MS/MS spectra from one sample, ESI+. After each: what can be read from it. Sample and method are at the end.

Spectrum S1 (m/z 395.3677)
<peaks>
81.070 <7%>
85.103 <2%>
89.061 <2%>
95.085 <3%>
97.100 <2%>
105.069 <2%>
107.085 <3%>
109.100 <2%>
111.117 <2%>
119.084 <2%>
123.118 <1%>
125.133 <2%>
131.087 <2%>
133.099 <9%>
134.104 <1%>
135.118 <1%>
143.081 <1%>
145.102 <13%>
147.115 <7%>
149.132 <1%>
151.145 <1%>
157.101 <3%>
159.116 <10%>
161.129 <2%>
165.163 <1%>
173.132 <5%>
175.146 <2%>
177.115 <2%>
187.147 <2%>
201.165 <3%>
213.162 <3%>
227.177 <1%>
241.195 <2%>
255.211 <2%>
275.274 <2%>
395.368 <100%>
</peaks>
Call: Tentative composition C29H47+. Class: Steroids and steroid derivatives. Observed at 417 s.
Peak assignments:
- 81.070: C6H9+
- 95.085: C7H11+
- 97.100: C7H13+
- 105.069: C8H9+
- 107.085: C8H11+
- 109.100: C8H13+
- 111.117: C8H15+
- 125.133: C9H17+
- 145.102: C11H13+
- 149.132: C11H17+
- 157.101: C12H13+
- 159.116: C12H15+
- 165.163: C12H21+
- 173.132: C13H17+
- 187.147: C14H19+
- 241.195: C18H25+ loss of C11H22
- 255.211: C19H27+ loss of C10H20
- 395.368: C29H47+ precursor
Possible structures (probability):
- Ikshusterol, CCC(CCC(C)C1CCC2C3C(O)C=C4CC(O)CCC4(C)C3CCC12C)C(C)C as [M+H-2H2O]+ (0.19)
- Stigmast-4-ene-3,6-diol, CCC(CCC(C)C1CCC2C3CC(O)C4=CC(O)CCC4(C)C3CCC12C)C(C)C as [M+H-2H2O]+ (0.04)
- CCC(CCC(C)C1CCC2C3C=CC4=CC=CCC4(C)C3CCC12C)C(C)C as [M+H]+ (0.04)
- none of these (0.73)

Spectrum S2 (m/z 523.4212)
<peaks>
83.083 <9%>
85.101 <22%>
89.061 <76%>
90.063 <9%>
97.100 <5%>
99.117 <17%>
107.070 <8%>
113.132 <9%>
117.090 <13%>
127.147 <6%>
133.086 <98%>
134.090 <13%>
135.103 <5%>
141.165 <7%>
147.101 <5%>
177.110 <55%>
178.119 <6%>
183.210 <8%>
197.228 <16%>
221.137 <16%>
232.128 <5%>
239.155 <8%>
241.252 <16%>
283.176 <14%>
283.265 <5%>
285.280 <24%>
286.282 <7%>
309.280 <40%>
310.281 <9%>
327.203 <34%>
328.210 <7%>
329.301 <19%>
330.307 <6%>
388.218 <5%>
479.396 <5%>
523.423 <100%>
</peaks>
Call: Tentative composition C28H59O8+. A better scan would help confirm this. Observed at 426 s.

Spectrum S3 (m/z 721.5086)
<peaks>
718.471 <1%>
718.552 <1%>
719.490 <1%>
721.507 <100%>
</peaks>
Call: Tentative composition C36H74NaO12+. This ion alone may not settle the call. Observed at 413 s.

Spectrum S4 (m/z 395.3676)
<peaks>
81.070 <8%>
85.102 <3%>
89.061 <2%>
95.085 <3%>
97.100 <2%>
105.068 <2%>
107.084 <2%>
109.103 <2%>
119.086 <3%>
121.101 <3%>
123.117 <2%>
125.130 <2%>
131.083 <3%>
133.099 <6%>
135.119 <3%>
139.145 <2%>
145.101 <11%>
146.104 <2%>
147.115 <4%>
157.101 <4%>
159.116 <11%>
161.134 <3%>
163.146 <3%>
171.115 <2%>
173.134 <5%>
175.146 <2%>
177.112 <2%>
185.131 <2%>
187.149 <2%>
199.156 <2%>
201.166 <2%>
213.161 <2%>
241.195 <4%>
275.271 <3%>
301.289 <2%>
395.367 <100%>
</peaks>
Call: Tentative composition C29H47+. Observed at 412 s.

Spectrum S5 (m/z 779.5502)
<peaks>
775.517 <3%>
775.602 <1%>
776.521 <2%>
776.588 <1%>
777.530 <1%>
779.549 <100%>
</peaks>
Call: Tentative composition C39H80NaO13+. This ion alone may not settle the call. Observed at 423 s.

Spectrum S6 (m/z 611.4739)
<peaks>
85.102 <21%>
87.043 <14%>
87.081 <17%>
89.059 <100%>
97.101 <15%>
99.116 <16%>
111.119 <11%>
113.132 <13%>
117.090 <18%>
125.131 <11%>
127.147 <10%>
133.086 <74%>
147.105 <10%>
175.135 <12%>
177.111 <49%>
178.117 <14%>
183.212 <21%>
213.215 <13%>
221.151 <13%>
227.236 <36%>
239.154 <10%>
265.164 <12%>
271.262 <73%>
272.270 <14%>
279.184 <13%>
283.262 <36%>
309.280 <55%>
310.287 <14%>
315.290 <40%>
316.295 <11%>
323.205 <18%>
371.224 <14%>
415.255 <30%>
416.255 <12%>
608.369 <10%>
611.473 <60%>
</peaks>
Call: Ion C32H67O10+, likely [M+H]+ of C32H66O10; structure open. Observed at 416 s.
Peak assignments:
- 85.102: C6H13+
- 87.043: C4H7O2+
- 89.059: C4H9O2+
- 97.101: C7H13+
- 113.132: C8H17+
- 117.090: C6H13O2+
- 133.086: C6H13O3+
- 227.236: C15H31O+
- 265.164: C12H25O6+
- 271.262: C17H35O2+
- 283.262: C18H35O2+
- 315.290: C19H39O3+
- 323.205: C15H31O7+
- 611.473: C32H67O10+ precursor
Possible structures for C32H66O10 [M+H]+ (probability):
- CCCCCCCCCCCCCCOCCOCCOCCOCCOCCOCCOCCOCCOCCO (0.21)
- none of these (0.79)

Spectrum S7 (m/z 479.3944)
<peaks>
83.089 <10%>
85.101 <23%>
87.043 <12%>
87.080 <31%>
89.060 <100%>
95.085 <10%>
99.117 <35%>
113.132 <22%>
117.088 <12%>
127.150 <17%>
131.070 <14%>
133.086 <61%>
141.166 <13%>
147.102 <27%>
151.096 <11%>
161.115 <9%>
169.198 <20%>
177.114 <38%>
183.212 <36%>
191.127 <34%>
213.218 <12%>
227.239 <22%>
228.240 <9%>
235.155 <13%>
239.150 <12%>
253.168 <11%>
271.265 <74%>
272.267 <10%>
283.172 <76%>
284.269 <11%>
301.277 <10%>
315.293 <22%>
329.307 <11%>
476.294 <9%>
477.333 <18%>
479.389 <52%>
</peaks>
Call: Fragments with one fitting formula: 147.102 C7H15O3+, 133.086 C6H13O3+, 131.070 C6H11O3+, 113.132 C8H17+, 99.117 C7H15+, 95.085 C7H11+, 89.060 C4H9O2+, 87.043 C4H7O2+, 85.101 C6H13+. Observed at 421 s.

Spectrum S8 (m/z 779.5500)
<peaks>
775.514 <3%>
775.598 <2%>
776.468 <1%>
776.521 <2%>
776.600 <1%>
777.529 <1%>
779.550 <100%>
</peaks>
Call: Tentative composition C39H80NaO13+. This ion alone may not settle the call. Observed at 424 s.

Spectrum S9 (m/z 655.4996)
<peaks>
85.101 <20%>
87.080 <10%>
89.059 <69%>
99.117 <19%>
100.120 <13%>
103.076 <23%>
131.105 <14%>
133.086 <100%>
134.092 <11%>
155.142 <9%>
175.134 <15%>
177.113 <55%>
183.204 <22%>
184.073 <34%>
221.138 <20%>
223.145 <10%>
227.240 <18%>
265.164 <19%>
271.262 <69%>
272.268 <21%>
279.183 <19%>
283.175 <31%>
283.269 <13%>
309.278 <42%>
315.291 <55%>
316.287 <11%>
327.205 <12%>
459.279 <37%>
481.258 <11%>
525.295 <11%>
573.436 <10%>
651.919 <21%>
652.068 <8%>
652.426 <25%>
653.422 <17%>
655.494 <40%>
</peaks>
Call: Fragments with one fitting formula: 133.086 C6H13O3+, 99.117 C7H15+, 89.059 C4H9O2+, 87.080 C5H11O+, 85.101 C6H13+. Observed at 416 s.

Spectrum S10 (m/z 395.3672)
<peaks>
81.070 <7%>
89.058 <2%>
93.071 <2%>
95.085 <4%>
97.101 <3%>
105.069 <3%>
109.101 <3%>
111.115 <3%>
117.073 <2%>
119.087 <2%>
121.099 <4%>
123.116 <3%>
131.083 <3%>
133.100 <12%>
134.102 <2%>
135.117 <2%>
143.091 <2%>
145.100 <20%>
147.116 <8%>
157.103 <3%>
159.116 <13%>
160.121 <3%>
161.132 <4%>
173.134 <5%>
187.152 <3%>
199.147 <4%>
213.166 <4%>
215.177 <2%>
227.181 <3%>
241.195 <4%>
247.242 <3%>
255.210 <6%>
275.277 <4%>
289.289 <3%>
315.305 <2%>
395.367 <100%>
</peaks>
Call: Tentative composition C29H47+. Class: Steroids and steroid derivatives. Observed at 418 s.
Peak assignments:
- 81.070: C6H9+
- 95.085: C7H11+
- 97.101: C7H13+
- 105.069: C8H9+
- 109.101: C8H13+
- 123.116: C9H15+
- 133.100: C10H13+
- 135.117: C10H15+
- 145.100: C11H13+
- 147.116: C11H15+
- 159.116: C12H15+
- 161.132: C12H17+
- 241.195: C18H25+ loss of C11H22
- 247.242: C18H31+ loss of C11H16
- 255.210: C19H27+ loss of C10H20
- 289.289: C21H37+ loss of C8H10
- 315.305: C23H39+ loss of C6H8
- 395.367: C29H47+ precursor
Possible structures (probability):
- Ikshusterol, CCC(CCC(C)C1CCC2C3C(O)C=C4CC(O)CCC4(C)C3CCC12C)C(C)C as [M+H-2H2O]+ (0.19)
- Stigmast-4-ene-3,6-diol, CCC(CCC(C)C1CCC2C3CC(O)C4=CC(O)CCC4(C)C3CCC12C)C(C)C as [M+H-2H2O]+ (0.04)
- CCC(CCC(C)C1CCC2C3C=CC4=CC=CCC4(C)C3CCC12C)C(C)C as [M+H]+ (0.04)
- none of these (0.73)

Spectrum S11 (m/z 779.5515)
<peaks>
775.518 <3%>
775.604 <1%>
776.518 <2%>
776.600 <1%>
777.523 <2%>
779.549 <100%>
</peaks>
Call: Tentative composition C39H80NaO13+. This ion alone may not settle the call. Observed at 423 s.

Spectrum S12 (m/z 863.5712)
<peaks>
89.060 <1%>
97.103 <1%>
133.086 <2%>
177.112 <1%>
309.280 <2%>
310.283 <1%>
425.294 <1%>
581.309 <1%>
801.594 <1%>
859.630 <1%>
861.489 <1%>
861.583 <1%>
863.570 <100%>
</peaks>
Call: Fragments with one fitting formula: 133.086 C6H13O3+, 89.060 C4H9O2+. Observed at 428 s.

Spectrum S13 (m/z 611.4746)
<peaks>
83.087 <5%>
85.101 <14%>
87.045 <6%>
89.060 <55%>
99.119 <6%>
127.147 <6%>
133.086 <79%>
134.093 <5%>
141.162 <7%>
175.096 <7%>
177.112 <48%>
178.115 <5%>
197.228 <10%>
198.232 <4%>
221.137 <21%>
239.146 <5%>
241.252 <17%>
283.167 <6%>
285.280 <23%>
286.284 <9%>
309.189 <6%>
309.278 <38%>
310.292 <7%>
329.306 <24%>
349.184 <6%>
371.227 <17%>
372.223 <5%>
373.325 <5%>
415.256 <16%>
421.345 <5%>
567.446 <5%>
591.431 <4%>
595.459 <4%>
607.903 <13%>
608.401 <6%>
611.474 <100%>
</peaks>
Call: Tentatively CCCCCCCCCCCCCCOCCOCCOCCOCCOCCOCCOCCOCCOCCO or a related isomer (C32H66O10, [M+H]+). Observed at 424 s.
Peak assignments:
- 85.101: C6H13+
- 89.060: C4H9O2+
- 133.086: C6H13O3+
- 175.096: C8H15O4+
- 177.112: C8H17O4+
- 221.137: C10H21O5+
- 241.252: C16H33O+
- 285.280: C18H37O2+
- 309.189: C14H29O7+
- 309.278: C20H37O2+
- 329.306: C20H41O3+
- 371.227: C16H35O9+
- 567.446: C30H63O9+ loss of C2H4O
- 611.474: C32H67O10+ precursor
Possible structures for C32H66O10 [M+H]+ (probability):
- CCCCCCCCCCCCCCOCCOCCOCCOCCOCCOCCOCCOCCOCCO (0.69)
- none of these (0.31)

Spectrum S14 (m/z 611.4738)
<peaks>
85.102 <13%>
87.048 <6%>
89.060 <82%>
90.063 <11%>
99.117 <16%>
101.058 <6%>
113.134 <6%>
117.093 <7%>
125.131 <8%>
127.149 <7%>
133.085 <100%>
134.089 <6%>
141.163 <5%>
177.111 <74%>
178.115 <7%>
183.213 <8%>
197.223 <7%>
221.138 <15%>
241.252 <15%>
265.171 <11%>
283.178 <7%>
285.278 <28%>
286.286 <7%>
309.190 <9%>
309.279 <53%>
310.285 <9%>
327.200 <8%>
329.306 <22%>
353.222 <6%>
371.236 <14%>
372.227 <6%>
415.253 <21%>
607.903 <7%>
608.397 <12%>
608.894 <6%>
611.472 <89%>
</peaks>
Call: Tentatively CCCCCCCCCCCCCCOCCOCCOCCOCCOCCOCCOCCOCCOCCO or a related isomer (C32H66O10, [M+H]+). Class: Organooxygen compounds. Observed at 422 s.
Peak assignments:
- 89.060: C4H9O2+
- 99.117: C7H15+
- 127.149: C9H19+
- 133.085: C6H13O3+
- 141.163: C10H21+
- 177.111: C8H17O4+
- 221.138: C10H21O5+
- 241.252: C16H33O+
- 285.278: C18H37O2+
- 309.190: C14H29O7+
- 309.279: C20H37O2+
- 327.200: C14H31O8+
- 415.253: C18H39O10+ loss of C14H28
- 611.472: C32H67O10+ precursor
Possible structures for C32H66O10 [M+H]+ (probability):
- CCCCCCCCCCCCCCOCCOCCOCCOCCOCCOCCOCCOCCOCCO (0.70)
- none of these (0.30)

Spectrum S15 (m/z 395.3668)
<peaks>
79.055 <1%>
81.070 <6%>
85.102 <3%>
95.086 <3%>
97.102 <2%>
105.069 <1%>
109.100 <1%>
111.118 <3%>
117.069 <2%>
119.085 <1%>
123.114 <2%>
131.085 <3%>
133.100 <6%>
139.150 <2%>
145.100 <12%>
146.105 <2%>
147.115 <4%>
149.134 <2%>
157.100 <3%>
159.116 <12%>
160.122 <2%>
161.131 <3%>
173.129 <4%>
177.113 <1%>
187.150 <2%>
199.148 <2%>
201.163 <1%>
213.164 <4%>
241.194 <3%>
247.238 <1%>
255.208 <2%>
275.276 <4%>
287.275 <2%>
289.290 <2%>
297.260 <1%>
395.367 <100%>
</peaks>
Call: Ion formula C29H47+; adduct and structure open. A better scan would help confirm this. Observed at 416 s.
Peak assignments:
- 79.055: C6H7+
- 81.070: C6H9+
- 85.102: C6H13+
- 95.086: C7H11+
- 117.069: C9H9+
- 119.085: C9H11+
- 131.085: C10H11+
- 145.100: C11H13+
- 157.100: C12H13+
- 159.116: C12H15+
- 199.148: C15H19+ loss of C14H28
- 201.163: C15H21+ loss of C14H26
- 213.164: C16H21+ loss of C13H26
- 241.194: C18H25+ loss of C11H22
- 395.367: C29H47+ precursor

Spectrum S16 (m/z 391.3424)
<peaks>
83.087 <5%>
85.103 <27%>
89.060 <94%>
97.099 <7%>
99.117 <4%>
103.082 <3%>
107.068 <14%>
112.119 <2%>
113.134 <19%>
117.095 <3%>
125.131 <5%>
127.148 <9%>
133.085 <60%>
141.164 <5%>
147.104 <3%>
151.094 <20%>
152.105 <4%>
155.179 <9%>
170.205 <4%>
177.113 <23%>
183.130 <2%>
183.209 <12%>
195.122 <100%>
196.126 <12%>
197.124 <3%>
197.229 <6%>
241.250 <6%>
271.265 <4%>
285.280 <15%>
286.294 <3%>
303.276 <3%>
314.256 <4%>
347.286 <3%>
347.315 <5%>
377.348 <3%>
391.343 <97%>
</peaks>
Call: Ion C22H47O5+, likely [M+H]+ of C22H46O5; structure open. A better scan would help confirm this. Observed at 428 s.
Peak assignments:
- 99.117: C7H15+
- 127.148: C9H19+
- 141.164: C10H21+
- 155.179: C11H23+
- 183.209: C13H27+
- 195.122: C8H19O5+ loss of C14H28
- 347.315: C20H43O4+ loss of C2H4O
- 391.343: C22H47O5+ precursor
Possible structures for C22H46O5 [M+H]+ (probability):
- 2-[2-[2-(2-tetradecoxyethoxy)ethoxy]ethoxy]ethanol, CCCCCCCCCCCCCCOCCOCCOCCOCCO (0.27)
- 2-[2-[2-(2-tetradecan-6-yloxyethoxy)ethoxy]ethoxy]ethanol, CCCCCCCCC(CCCCC)OCCOCCOCCOCCO (0.05)
- 1-[2-[2-[2-(2-hexoxyethoxy)ethoxy]ethoxy]ethoxy]octane, CCCCCCCCOCCOCCOCCOCCOCCCCCC (0.05)
- 1-[2-[2-[2-(2-heptoxyethoxy)ethoxy]ethoxy]ethoxy]heptane, CCCCCCCOCCOCCOCCOCCOCCCCCCC (0.04)
- 2-[2-[2-(2-tetradecan-4-yloxyethoxy)ethoxy]ethoxy]ethanol, CCCCCCCCCCC(CCC)OCCOCCOCCOCCO (0.03)
- none of these (0.56)
